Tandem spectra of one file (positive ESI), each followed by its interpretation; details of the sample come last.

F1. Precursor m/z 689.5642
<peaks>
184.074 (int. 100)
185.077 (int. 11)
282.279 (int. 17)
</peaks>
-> Tentative formulas, best first: C38H77N2O8+ 0.10. Eluted at 6.7 min.

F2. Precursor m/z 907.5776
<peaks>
184.072 (int. 7)
239.240 (int. 5)
313.274 (int. 34) <C19H37O3+>
314.277 (int. 14)
393.232 (int. 7)
436.285 (int. 34)
437.283 (int. 6)
454.292 (int. 100)
455.291 (int. 15)
456.294 (int. 9)
459.244 (int. 10)
494.383 (int. 6) <C29H52NO5+>
496.337 (int. 27)
497.339 (int. 11)
518.324 (int. 24)
519.328 (int. 18)
548.250 (int. 5)
627.524 (int. 25)
</peaks>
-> Ion formula probably C42H89N2O14P2+. Eluted at 6.7 min.

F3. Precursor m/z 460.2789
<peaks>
120.968 (int. 19) <C2H2O4P+>
136.937 (int. 13)
172.948 (int. 7)
176.992 (int. 65) <C3H7NaO5P+>
190.977 (int. 8)
195.006 (int. 6)
210.971 (int. 7)
230.988 (int. 6)
252.923 (int. 10)
266.285 (int. 6) <C18H36N+>
284.300 (int. 8)
337.268 (int. 13) <C19H38NaO3+>
399.223 (int. 11) <C19H37NaO5P+>
415.184 (int. 7)
417.235 (int. 100) <C19H39NaO6P+>
418.240 (int. 16)
433.193 (int. 9)
451.209 (int. 11)
</peaks>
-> Tentatively the lipid LPE O-16:1 (C21H44NO6P, [M+Na]+). Eluted at 6.9 min.

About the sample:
Organism: Homo sapiens
MS platform: maXis
Study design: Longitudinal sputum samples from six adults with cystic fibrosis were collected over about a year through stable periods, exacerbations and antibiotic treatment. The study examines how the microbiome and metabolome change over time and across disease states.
Clinical group: cystic fibrosis
Method: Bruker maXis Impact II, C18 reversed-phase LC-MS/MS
Extract: ethyl acetate and methanol
Material: sputum
Data set: Longitudinal CF Sputum Samples
Keywords: Cystic Fibrosis
